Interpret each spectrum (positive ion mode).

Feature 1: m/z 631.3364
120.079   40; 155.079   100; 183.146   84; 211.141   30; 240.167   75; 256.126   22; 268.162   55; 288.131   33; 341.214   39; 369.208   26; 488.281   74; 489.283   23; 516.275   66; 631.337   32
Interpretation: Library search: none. No formula scored well. Eluted at 235 s.

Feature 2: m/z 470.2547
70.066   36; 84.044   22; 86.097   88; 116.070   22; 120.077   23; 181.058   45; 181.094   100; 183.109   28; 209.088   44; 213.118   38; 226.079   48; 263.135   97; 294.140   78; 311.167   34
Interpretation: Tentative composition C20H40NO11+. This spectrum alone may not be enough to confirm it. Eluted at 235 s.
Peak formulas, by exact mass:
- 311.167 C13H27O8+ (C7H13NO3 lost)

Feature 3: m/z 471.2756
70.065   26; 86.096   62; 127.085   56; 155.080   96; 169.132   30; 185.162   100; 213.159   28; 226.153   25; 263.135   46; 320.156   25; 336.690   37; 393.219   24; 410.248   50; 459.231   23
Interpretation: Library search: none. No formula scored well. Small ions: 86.096 C5H12N+, 70.065 C4H8N+. Eluted at 238 s.

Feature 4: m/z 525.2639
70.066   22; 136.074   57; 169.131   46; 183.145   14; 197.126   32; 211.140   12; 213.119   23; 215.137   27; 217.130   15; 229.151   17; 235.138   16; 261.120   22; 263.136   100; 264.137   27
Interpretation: The ion at 263.136 would be the monomer if this is a proton-bound dimer. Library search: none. No formula scored well. Small ions: 70.066 C4H8N+. Eluted at 240 s.

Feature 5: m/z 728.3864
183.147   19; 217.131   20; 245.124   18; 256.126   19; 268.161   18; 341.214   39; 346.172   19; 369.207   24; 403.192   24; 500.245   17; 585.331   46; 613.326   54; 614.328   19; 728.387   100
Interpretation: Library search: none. No formula scored well. Eluted at 243 s.

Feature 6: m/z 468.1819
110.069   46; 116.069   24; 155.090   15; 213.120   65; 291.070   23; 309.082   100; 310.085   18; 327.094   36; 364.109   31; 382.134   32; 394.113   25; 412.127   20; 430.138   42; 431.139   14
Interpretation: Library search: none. No formula scored well. Small ions: 116.069 C5H10NO2+. Eluted at 261 s.

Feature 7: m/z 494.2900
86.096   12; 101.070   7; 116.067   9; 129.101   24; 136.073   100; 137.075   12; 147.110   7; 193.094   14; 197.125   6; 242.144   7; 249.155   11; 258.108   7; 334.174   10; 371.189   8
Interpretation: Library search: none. No formula scored well. Small ions: 101.070 C4H9N2O+, 86.096 C5H12N+. Eluted at 281 s.

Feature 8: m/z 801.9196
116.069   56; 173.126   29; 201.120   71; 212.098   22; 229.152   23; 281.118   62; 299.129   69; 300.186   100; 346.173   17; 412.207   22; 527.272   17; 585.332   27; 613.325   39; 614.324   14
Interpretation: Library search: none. No formula scored well. Small ions: 116.069 C5H10NO2+. Eluted at 291 s.

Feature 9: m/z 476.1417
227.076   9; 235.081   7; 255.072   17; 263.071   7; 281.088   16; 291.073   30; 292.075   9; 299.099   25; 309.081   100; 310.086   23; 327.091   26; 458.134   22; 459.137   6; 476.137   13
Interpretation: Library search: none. Ranked ion formulas (unconfirmed): C16H30NO13S+ (100% of fragment height). Eluted at 292 s.

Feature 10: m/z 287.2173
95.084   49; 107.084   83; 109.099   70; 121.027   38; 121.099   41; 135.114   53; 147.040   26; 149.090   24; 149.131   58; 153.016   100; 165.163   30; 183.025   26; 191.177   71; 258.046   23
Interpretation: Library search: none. No formula scored well. Eluted at 297 s.

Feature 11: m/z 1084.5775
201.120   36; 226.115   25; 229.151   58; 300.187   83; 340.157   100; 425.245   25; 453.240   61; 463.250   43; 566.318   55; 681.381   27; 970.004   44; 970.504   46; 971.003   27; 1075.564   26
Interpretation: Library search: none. No formula scored well. Eluted at 303 s.

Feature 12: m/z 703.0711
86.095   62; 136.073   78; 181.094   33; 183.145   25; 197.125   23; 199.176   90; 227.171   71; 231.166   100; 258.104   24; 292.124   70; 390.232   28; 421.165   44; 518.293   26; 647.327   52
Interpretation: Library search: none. No formula scored well. Small ions: 86.095 C5H12N+. Eluted at 306 s.

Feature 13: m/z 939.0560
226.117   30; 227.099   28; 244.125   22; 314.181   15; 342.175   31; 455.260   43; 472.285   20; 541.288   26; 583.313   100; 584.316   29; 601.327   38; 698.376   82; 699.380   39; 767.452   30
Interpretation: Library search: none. No formula scored well. Eluted at 309 s.

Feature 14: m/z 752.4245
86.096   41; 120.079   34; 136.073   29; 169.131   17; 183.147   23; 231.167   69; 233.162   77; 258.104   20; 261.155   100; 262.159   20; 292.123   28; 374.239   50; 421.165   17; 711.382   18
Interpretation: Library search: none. No formula scored well. Small ions: 86.096 C5H12N+. Eluted at 318 s.

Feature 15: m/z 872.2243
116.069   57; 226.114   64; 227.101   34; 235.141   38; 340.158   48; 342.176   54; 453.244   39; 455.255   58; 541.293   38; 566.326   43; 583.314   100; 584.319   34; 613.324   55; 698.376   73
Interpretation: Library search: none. No formula scored well. Eluted at 330 s.

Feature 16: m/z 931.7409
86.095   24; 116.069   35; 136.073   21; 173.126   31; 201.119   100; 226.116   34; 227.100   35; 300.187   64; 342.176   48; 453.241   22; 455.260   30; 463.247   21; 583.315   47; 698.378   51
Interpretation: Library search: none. No formula scored well. Small ions: 86.095 C5H12N+. Eluted at 334 s.

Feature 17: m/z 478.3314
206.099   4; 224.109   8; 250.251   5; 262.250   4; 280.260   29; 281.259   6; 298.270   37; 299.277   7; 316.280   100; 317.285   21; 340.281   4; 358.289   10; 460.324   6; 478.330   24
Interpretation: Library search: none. No formula scored well. Neutral losses: C6H10O5 to 316.280, C6H12O6 to 298.270. Eluted at 349 s.

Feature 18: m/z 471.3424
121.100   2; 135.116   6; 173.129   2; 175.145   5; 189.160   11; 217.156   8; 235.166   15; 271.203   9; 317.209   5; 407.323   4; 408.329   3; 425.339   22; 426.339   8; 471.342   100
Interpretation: Composition C30H47O4+; not identified further. This scan alone may not settle the call. Eluted at 431 s.

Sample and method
Source given for the study: food metagenome
MS platform: maXis
Extract: ethanol-water
Method: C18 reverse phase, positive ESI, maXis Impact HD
Material: food
Data set: GFOP - Food - Plate1-26;28
